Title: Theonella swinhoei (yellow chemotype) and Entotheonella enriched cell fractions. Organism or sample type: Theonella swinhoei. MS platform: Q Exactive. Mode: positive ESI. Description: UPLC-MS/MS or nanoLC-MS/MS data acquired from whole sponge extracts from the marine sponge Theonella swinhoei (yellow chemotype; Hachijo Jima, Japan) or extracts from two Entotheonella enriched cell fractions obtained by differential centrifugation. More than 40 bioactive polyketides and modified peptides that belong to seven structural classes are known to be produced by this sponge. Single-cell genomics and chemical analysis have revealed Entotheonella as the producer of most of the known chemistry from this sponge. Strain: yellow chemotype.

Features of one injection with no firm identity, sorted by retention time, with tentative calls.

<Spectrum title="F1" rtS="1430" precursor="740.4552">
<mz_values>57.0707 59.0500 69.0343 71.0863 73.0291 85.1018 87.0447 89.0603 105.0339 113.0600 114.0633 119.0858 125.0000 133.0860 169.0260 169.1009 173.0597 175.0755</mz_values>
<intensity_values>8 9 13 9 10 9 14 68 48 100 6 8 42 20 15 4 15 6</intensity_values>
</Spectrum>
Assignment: Small ions: 89.0603 C4H9O2+, 87.0447 C4H7O2+, 85.1018 C6H13+, 73.0291 C3H5O2+, 71.0863 C5H11+, 59.0500 C3H7O+, 57.0707 C4H9+.

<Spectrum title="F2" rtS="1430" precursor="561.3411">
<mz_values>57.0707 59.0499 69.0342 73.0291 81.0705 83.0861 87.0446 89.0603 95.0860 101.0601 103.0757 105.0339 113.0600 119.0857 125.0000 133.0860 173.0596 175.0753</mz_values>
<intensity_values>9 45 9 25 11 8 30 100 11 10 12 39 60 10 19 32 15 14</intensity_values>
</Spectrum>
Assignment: [M+K]+ of C27H54O9; a weak lead is CCCCCCCCCCCC(=O)OCCOCCOCCOCCOCCOCCOCCOC or something close to it. Another ion of the same compound would help confirm this.
Fragment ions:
  57.0707 C4H9+
  59.0499 C3H7O+
  69.0342 C4H5O+
  73.0291 C3H5O2+
  81.0705 C6H9+
  83.0861 C6H11+
  87.0446 C4H7O2+
  89.0603 C4H9O2+
  95.0860 C7H11+
  101.0601 C5H9O2+
  103.0757 C5H11O2+
  105.0339 C7H5O+
  113.0600 C6H9O2+
  119.0857 C9H11+
  125.0000 C4H6KO2+
  175.0753 C11H11O2+

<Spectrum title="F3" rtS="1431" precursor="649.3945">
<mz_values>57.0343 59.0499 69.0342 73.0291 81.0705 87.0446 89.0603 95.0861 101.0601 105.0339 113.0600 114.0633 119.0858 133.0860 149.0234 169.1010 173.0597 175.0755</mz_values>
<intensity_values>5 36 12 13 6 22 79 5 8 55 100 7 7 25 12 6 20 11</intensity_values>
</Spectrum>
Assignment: C31H62KO11+; most likely C31H62O11 as [M+K]+. No structure assigned. Another ion of the same compound would help confirm this.
Fragment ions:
  57.0343 C3H5O+
  59.0499 C3H7O+
  69.0342 C4H5O+
  73.0291 C3H5O2+
  81.0705 C6H9+
  87.0446 C4H7O2+
  89.0603 C4H9O2+
  95.0861 C7H11+
  101.0601 C5H9O2+
  105.0339 C7H5O+
  113.0600 C6H9O2+
  119.0858 C9H11+
  175.0755 C11H11O2+

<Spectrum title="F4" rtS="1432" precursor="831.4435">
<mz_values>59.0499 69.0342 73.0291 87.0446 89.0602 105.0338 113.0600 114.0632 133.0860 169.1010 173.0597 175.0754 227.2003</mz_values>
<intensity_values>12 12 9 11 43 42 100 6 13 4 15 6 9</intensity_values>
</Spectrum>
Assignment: Small ions: 89.0602 C4H9O2+, 87.0446 C4H7O2+, 73.0291 C3H5O2+, 59.0499 C3H7O+.

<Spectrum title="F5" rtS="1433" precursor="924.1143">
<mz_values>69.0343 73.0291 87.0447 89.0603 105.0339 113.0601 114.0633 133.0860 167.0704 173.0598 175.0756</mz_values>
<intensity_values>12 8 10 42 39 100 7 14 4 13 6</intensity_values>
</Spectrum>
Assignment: Small ions: 89.0603 C4H9O2+, 87.0447 C4H7O2+, 73.0291 C3H5O2+.

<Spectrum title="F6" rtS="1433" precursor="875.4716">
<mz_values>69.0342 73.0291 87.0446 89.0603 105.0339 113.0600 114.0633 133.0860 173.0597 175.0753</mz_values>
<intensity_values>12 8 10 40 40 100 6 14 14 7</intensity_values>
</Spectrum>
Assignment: Small ions: 89.0603 C4H9O2+, 87.0446 C4H7O2+, 73.0291 C3H5O2+.

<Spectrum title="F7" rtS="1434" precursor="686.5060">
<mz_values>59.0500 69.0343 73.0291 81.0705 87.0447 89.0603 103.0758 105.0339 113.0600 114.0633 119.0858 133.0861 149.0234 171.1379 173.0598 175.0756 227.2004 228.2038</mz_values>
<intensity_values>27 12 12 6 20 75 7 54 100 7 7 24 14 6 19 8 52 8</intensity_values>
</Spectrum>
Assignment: Best ion formula, uncertain: C34H72NO12+. This spectrum alone may not be enough to confirm it.
Chance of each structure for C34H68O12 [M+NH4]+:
  27% CCCCCCCCCCCCOCCOCCOCCOCCOCCOCCOCCOCCOCCOCCOC(C)=O
  73% other
Fragment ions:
  59.0500 C3H7O+
  69.0343 C4H5O+
  73.0291 C3H5O2+
  81.0705 C6H9+
  87.0447 C4H7O2+
  89.0603 C4H9O2+
  103.0758 C5H11O2+
  105.0339 C7H5O+
  113.0600 C6H9O2+
  119.0858 C9H11+
  171.1379 C10H19O2+
  175.0756 C11H11O2+
  227.2004 C14H27O2+

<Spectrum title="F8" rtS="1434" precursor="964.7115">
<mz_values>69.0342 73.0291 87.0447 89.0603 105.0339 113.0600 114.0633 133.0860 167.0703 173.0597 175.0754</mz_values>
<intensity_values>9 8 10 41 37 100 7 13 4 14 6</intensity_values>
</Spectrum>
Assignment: Small ions: 89.0603 C4H9O2+, 87.0447 C4H7O2+, 73.0291 C3H5O2+.

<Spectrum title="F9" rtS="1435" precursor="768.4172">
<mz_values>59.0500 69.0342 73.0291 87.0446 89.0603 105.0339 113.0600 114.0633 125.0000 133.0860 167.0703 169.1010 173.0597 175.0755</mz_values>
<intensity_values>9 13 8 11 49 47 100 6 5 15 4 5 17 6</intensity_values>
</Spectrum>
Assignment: Small ions: 89.0603 C4H9O2+, 87.0446 C4H7O2+, 73.0291 C3H5O2+, 59.0500 C3H7O+.

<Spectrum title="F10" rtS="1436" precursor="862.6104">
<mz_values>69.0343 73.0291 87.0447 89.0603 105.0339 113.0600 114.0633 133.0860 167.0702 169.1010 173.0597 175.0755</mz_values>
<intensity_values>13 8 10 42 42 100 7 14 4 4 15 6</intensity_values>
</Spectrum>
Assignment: Small ions: 89.0603 C4H9O2+, 87.0447 C4H7O2+, 73.0291 C3H5O2+.

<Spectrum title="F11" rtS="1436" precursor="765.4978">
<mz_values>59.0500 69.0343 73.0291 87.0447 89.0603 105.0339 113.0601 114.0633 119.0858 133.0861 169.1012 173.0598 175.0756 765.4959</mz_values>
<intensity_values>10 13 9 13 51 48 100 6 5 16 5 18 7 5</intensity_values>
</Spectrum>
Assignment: [M+Na]+ of C37H74O14; a weak lead is CCCCCCCCCCCC(=O)OCCOCCOCCOCCOCCOCCOCCOCCOCCOCCOCCOCCOC or something close to it. Another ion of the same compound would help confirm this.
Fragment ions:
  59.0500 C3H7O+
  69.0343 C4H5O+
  73.0291 C3H5O2+
  87.0447 C4H7O2+
  89.0603 C4H9O2+
  105.0339 C7H5O+
  113.0601 C6H9O2+
  119.0858 C9H11+
  765.4959 C37H74NaO14+ (precursor)

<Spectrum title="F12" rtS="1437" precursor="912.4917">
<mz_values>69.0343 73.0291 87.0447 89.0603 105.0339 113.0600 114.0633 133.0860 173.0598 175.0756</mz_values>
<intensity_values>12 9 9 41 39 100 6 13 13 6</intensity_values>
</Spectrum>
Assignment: Small ions: 89.0603 C4H9O2+, 87.0447 C4H7O2+, 73.0291 C3H5O2+.

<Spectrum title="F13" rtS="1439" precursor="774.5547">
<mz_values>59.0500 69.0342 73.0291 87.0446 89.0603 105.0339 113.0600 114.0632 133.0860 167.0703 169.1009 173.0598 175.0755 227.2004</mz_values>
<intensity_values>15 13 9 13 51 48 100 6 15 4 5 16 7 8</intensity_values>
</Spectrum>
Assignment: Small ions: 89.0603 C4H9O2+, 87.0446 C4H7O2+, 73.0291 C3H5O2+, 59.0500 C3H7O+.

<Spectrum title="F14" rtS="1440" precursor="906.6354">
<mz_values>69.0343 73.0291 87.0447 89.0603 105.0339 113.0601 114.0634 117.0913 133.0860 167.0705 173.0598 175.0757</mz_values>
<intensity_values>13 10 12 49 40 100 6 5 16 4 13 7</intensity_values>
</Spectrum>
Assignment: Small ions: 89.0603 C4H9O2+, 87.0447 C4H7O2+, 73.0291 C3H5O2+.

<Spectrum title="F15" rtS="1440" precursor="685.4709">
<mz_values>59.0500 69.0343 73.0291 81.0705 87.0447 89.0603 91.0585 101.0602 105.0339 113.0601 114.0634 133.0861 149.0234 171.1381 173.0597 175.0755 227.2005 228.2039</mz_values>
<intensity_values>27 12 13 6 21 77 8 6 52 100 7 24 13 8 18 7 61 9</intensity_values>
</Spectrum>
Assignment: Best ion formula, uncertain: C34H69O13+.
Fragment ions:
  59.0500 C3H7O+
  69.0343 C4H5O+
  73.0291 C3H5O2+
  81.0705 C6H9+
  87.0447 C4H7O2+
  89.0603 C4H9O2+
  101.0602 C5H9O2+
  105.0339 C7H5O+
  113.0601 C6H9O2+
  171.1381 C10H19O2+
  175.0755 C11H11O2+
  227.2005 C14H27O2+

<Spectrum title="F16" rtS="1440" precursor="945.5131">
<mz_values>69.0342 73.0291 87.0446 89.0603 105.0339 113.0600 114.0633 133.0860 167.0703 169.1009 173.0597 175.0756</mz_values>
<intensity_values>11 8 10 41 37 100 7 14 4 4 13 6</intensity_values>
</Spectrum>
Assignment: Small ions: 89.0603 C4H9O2+, 87.0446 C4H7O2+, 73.0291 C3H5O2+.

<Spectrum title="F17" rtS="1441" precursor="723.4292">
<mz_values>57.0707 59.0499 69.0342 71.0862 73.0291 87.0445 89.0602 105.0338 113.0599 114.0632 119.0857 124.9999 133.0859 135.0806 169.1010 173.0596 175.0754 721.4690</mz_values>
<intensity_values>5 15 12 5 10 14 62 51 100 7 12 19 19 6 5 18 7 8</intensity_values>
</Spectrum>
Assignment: C34H68KO13+; most likely C34H68O13 as [M+K]+. No structure assigned. Another ion of the same compound would help confirm this.
Fragment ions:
  57.0707 C4H9+
  59.0499 C3H7O+
  69.0342 C4H5O+
  71.0862 C5H11+
  73.0291 C3H5O2+
  87.0445 C4H7O2+
  89.0602 C4H9O2+
  105.0338 C7H5O+
  113.0599 C6H9O2+
  119.0857 C9H11+
  124.9999 C4H6KO2+
  135.0806 C9H11O+
  175.0754 C11H11O2+

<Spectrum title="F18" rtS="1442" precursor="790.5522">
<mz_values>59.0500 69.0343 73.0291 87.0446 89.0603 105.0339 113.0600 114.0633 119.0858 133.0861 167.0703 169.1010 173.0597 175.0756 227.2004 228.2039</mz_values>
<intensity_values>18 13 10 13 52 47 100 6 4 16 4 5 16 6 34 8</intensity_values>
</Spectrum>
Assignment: Best ion formula, uncertain: C38H80NO15+.
Chance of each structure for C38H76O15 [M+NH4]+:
  49% CCCCCCCCCCCC(=O)OCCOCCOCCOCCOCCOCCOCCOCCOCCOCCOCCOCCOCCO
  51% other
Fragment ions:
  59.0500 C3H7O+
  69.0343 C4H5O+
  73.0291 C3H5O2+
  87.0446 C4H7O2+
  89.0603 C4H9O2+
  105.0339 C7H5O+
  113.0600 C6H9O2+
  119.0858 C9H11+
  167.0703 C9H11O3+
  169.1010 C13H13+
  175.0756 C11H11O2+
  227.2004 C14H27O2+

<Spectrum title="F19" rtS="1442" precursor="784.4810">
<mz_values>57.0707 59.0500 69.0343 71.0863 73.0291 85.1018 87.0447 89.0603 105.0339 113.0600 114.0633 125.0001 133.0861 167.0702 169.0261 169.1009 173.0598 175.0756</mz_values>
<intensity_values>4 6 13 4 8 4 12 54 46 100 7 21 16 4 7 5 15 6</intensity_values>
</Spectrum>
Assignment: Small ions: 89.0603 C4H9O2+, 87.0447 C4H7O2+, 73.0291 C3H5O2+, 59.0500 C3H7O+.

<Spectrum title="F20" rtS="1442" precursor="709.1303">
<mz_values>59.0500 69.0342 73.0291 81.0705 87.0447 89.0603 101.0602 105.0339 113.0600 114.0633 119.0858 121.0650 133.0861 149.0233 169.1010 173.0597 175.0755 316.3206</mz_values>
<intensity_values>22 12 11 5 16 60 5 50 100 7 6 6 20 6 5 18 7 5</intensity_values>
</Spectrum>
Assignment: Small ions: 89.0603 C4H9O2+, 87.0447 C4H7O2+, 73.0291 C3H5O2+, 59.0500 C3H7O+. Tentative formulas, best first: C30H29O20+, score 0.19.

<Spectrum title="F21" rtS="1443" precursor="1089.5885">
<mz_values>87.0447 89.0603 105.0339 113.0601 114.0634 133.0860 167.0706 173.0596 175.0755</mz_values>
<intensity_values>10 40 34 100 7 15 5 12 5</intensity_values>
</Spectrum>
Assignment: Small ions: 89.0603 C4H9O2+, 87.0447 C4H7O2+.

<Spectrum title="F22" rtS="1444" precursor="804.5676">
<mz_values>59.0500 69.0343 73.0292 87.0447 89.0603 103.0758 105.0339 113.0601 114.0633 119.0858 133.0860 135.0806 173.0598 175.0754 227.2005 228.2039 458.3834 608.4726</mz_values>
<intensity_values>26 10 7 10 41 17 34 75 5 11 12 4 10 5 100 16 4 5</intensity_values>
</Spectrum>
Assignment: [M+NH4]+ of C39H78O15; a weak lead is CCCCCCCCCCCC(=O)OCCOCCOCCOCCOCCOCCOCCOCCOCCOCCOCCOCCOCCOC or something close to it.
Chance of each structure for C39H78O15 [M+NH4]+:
  67% CCCCCCCCCCCC(=O)OCCOCCOCCOCCOCCOCCOCCOCCOCCOCCOCCOCCOCCOC
  33% other
Fragment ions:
  59.0500 C3H7O+
  69.0343 C4H5O+
  73.0292 C3H5O2+
  87.0447 C4H7O2+
  89.0603 C4H9O2+
  103.0758 C5H11O2+
  105.0339 C7H5O+
  113.0601 C6H9O2+
  119.0858 C9H11+
  135.0806 C9H11O+
  175.0754 C11H11O2+
  227.2005 C14H27O2+
  608.4726 C32H66NO9+ (loss of C7H16O6)

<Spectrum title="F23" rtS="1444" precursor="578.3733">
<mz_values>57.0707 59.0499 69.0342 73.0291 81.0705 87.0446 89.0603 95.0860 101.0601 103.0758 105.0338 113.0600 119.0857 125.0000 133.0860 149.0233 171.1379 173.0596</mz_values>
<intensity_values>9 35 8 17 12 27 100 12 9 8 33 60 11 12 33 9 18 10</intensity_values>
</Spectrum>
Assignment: Small ions: 89.0603 C4H9O2+, 87.0446 C4H7O2+, 73.0291 C3H5O2+, 59.0499 C3H7O+, 57.0707 C4H9+.

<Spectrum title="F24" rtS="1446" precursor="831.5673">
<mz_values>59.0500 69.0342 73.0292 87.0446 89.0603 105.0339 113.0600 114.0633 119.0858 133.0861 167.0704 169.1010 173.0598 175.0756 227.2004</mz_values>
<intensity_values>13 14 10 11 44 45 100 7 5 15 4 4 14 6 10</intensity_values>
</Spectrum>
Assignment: Small ions: 89.0603 C4H9O2+, 87.0446 C4H7O2+, 73.0292 C3H5O2+, 59.0500 C3H7O+.

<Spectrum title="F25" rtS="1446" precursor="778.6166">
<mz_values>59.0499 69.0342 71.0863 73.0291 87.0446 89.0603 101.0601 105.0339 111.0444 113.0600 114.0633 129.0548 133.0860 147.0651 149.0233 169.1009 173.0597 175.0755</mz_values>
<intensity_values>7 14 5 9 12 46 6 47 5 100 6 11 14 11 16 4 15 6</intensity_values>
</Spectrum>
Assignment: Small ions: 89.0603 C4H9O2+, 87.0446 C4H7O2+, 73.0291 C3H5O2+, 59.0499 C3H7O+.
